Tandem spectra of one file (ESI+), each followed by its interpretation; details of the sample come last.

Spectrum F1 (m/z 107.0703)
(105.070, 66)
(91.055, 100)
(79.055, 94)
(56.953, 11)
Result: Ion formula probably C4H11O3+. Much of the strong signal is not assigned to this ion. Retention time: 8.8 min.

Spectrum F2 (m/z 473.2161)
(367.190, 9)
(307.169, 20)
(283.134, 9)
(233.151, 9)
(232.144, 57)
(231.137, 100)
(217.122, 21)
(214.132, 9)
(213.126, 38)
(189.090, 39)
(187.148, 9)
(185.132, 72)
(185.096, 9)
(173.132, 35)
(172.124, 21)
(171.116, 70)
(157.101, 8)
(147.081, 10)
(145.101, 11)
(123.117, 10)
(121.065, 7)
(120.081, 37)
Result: Low-mass fragments fit 173.132 C13H17+, 171.116 C13H15+, 157.101 C12H13+, 145.101 C11H13+, 123.117 C9H15+, 121.065 C8H9O+, 120.081 C8H10N+. Possible markers: 120.081 (phenylalanine immonium). No confident formula. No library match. Retention time: 8.8 min.

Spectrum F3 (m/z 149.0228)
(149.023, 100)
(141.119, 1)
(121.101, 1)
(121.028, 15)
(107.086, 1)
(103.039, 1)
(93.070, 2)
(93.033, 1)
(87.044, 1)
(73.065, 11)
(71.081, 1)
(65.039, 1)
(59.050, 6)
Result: The ion is C8H5O3+. Retention time: 8.8 min.

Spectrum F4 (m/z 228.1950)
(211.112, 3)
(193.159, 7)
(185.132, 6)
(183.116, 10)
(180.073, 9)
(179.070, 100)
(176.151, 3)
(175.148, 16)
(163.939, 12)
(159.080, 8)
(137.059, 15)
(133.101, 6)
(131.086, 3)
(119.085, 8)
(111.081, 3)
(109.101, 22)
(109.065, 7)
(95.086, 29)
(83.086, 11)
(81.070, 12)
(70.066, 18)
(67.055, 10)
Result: The ion is C13H26NO2+. Much of the strong signal is not assigned to this ion. Retention time: 8.8 min.

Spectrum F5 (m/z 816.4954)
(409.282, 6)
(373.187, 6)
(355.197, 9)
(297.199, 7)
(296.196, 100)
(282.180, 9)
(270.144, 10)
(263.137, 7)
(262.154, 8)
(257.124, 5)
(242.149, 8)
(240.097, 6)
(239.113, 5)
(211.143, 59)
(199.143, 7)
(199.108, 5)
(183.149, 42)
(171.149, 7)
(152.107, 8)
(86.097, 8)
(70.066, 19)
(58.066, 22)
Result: Ion formula probably C40H66N9O9+. Confidence 0.77. Retention time: 8.9 min.
Peak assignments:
  m/z 58.066 C3H8N+
  m/z 70.066 C4H8N+
  m/z 86.097 C5H12N+
  m/z 152.107 C9H14NO+
  m/z 171.149 C9H19N2O+
  m/z 183.149 C10H19N2O+
  m/z 199.108 C9H15N2O3+
  m/z 199.143 C10H19N2O2+
  m/z 211.143 C11H19N2O2+
  m/z 242.149 C11H20N3O3+
  m/z 262.154 C14H20N3O2+
  m/z 270.144 C12H20N3O4+
  m/z 296.196 C15H26N3O3+

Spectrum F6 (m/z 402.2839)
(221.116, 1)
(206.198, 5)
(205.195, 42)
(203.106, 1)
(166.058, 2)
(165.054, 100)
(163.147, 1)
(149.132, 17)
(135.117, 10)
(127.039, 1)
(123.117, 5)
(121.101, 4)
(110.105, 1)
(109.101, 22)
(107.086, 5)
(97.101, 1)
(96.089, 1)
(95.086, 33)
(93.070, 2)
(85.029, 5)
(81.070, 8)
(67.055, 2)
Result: Ion formula probably C21H40NO6+. Confidence 0.80. Retention time: 8.9 min.
Candidates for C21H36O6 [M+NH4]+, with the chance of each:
  0.11 Hypoxyside A, CC(COC1OC(CO)C(O)C(O)C1O)=C1CC(C)(C)CC2C(C)CCC12
  0.07 CC1=C(C=CC(C)CCOC2OC(CO)C(O)C(O)C2O)C(C)(C)CCC1
  0.82 something else
Peak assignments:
  m/z 81.070 C6H9+
  m/z 85.029 C4H5O2+
  m/z 95.086 C7H11+
  m/z 107.086 C8H11+
  m/z 109.101 C8H13+
  m/z 123.117 C9H15+
  m/z 135.117 C10H15+
  m/z 149.132 C11H17+
  m/z 165.054 C9H9O3+
  m/z 205.195 C15H25+

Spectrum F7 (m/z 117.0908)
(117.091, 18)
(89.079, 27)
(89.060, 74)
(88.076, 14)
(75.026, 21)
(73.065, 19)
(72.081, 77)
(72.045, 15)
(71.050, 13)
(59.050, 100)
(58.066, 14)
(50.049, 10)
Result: Ion formula probably C6H13O2+. Confidence 0.76. Retention time: 9.0 min.
Peak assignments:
  m/z 59.050 C3H7O+ (loss of C3H6O)
  m/z 71.050 C4H7O+ (loss of C2H6O)
  m/z 73.065 C4H9O+ (loss of C2H4O)
  m/z 89.060 C4H9O2+ (loss of C2H4)
  m/z 117.091 C6H13O2+ (precursor)

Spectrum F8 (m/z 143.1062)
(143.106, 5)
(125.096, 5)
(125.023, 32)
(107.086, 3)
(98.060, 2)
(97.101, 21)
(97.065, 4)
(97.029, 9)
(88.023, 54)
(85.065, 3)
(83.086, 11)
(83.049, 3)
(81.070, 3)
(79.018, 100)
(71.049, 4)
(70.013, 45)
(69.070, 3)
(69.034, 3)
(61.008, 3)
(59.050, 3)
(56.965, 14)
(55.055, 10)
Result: C8H15O2+; most likely C8H14O2 as [M+H]+. No structure assigned. Much of the strong signal is not assigned to this ion. Retention time: 9.0 min.

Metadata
The study covers: Bacteria, Fungi
Mass spectrometer: Q Exactive Plus
Run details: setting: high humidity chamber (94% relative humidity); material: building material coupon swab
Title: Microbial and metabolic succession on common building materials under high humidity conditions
